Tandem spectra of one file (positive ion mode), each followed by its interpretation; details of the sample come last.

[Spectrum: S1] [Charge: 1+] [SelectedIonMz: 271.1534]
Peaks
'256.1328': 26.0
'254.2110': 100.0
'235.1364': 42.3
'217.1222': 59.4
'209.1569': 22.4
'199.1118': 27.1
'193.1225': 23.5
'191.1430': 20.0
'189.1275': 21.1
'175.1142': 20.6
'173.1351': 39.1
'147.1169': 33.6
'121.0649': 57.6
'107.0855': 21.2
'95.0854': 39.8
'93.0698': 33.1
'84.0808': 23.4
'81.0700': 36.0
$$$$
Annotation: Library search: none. No confident formula. Neutral losses: 3 H2O to 217.1222. Low-mass fragments fit 147.1169 C11H15+, 107.0855 C8H11+, 95.0854 C7H11+, 93.0698 C7H9+, 84.0808 C5H10N+, 81.0700 C6H9+. Elutes at 2.8 min.

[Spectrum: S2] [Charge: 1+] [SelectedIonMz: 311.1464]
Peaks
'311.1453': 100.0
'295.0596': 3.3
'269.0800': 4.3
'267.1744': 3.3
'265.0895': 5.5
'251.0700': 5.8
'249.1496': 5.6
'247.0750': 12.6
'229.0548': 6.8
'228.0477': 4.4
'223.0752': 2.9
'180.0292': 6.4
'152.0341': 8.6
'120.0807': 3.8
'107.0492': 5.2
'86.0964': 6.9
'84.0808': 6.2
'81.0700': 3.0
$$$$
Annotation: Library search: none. No confident formula. Low-mass fragments fit 120.0807 C8H10N+, 86.0964 C5H12N+, 84.0808 C5H10N+, 81.0700 C6H9+. Elutes at 2.8 min.

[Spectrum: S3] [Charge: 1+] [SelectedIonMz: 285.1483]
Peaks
'267.1377': 8.0 C18H19O2+ loss of H2O
'240.1093': 4.7
'239.1060': 18.0 C16H15O2+ loss of C2H6O
'191.1065': 11.7 C12H15O2+ loss of C6H6O
'174.0991': 4.5
'173.0962': 30.6 C12H13O+
'147.0805': 25.2 C10H11O+
'145.0649': 6.9 C10H9O+
'134.0683': 10.8
'133.0650': 100.0 C9H9O+
'121.0648': 10.7 C8H9O+
'107.0491': 8.8 C7H7O+
'105.0699': 5.0 C8H9+
'86.0965': 5.1
'84.0808': 7.9
$$$$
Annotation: Ion C18H21O3+, likely [M+H]+ of C18H20O3; structure open. Elutes at 2.8 min.
Ranked candidates: CC1c2cc(CCCO)ccc2OC1c1ccc(O)cc1 as [M+H]+ (0.07); Enterodiol, OCC(Cc1cccc(O)c1)C(CO)Cc1cccc(O)c1 as [M+H-H2O]+ (0.05); none of these (0.88)

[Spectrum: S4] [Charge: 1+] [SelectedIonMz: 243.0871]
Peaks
'243.0872': 100.0 precursor
'217.0802': 2.3
'216.0766': 15.6 C11H10N3O2+ loss of HCN
'216.0486': 1.7
'200.0826': 3.3 C11H10N3O+ loss of HNCO
'198.1856': 3.3
'179.1095': 1.9
'172.0869': 16.3 C10H10N3+ loss of C2HNO2
'161.0958': 2.1
'119.0857': 2.7 C9H11+
'110.0724': 1.6
'107.0863': 1.6
'107.0492': 2.2 C7H7O+
'95.0854': 1.9
'86.0964': 7.9
'84.0808': 4.9
'81.0706': 1.7
'70.0654': 2.1
$$$$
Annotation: [M+H]+ of C12H10N4O2; best candidate, uncertain: lumichrome, Cc1cc2nc3[nH]c(=O)[nH]c(=O)c3nc2cc1C. Class: Pteridines and derivatives. Elutes at 2.8 min.
Ranked candidates for C12H10N4O2 [M+H]+: lumichrome, Cc1cc2nc3[nH]c(=O)[nH]c(=O)c3nc2cc1C (0.58); 1,8-dimethylbenzo[g]pteridine-2,4-dione, Cc1ccc2nc3c(=O)[nH]c(=O)n(C)c3nc2c1 (0.04); none of these (0.38)

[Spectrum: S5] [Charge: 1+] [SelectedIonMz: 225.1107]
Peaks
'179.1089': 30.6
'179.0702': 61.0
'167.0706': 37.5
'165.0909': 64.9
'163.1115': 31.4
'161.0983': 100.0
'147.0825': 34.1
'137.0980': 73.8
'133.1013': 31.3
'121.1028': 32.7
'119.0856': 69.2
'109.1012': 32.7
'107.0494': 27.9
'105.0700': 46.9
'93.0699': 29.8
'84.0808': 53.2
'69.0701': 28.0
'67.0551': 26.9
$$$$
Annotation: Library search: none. No confident formula. Neutral losses: C2H6O to 179.0702, C2H4O2 to 165.0909, C5H8O4 to 93.0699. Low-mass fragments fit 133.1013 C10H13+, 119.0856 C9H11+, 109.1012 C8H13+, 105.0700 C8H9+, 93.0699 C7H9+, 84.0808 C5H10N+, 69.0701 C5H9+, 67.0551 C5H7+. Elutes at 2.8 min.

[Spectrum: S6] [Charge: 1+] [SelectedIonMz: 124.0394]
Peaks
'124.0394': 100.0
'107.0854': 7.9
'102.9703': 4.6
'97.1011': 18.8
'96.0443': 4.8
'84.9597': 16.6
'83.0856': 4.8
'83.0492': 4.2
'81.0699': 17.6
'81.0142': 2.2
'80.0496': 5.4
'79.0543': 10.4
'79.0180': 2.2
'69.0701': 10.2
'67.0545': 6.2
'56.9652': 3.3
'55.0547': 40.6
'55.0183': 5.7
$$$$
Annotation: Tentative composition C6H6NO2+. Much of the strong signal is not assigned to this ion. Elutes at 2.8 min.

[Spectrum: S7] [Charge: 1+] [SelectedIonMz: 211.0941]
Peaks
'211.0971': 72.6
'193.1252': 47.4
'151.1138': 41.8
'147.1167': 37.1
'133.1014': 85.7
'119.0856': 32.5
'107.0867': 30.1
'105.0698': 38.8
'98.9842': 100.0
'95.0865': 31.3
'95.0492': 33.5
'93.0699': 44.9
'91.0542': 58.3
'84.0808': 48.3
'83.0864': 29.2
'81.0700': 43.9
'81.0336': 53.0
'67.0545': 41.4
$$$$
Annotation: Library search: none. No confident formula. Low-mass fragments fit 95.0865 C7H11+, 83.0864 C6H11+, 81.0700 C6H9+, 67.0545 C5H7+. Elutes at 2.8 min.

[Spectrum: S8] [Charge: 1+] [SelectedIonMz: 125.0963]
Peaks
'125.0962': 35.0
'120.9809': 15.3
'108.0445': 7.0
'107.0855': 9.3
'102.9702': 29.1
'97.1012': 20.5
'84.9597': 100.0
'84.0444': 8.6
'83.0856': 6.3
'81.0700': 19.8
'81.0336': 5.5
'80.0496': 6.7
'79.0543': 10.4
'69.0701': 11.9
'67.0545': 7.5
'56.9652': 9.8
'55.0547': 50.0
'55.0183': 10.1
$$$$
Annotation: Ion C8H13O+, likely [M+H]+ of C8H12O; structure open. Elutes at 2.8 min.

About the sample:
Species: Mus musculus
Instrument: Q-Exactive
Preparation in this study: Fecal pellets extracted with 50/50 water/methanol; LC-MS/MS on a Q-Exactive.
Sample: setting: On counter; extract: 50/50 water/methanol; latitude and longitude as deposited: 32.84 N, 117.26 W; genotype: LDLR knockout; medium: high-fat diet; treatment: room air control; cage: 11; material: feces; time: collection 1; dose: 4 weeks
Project: Mouse Fecal Metabolites
Keywords: Mouse, Fecal, Feces
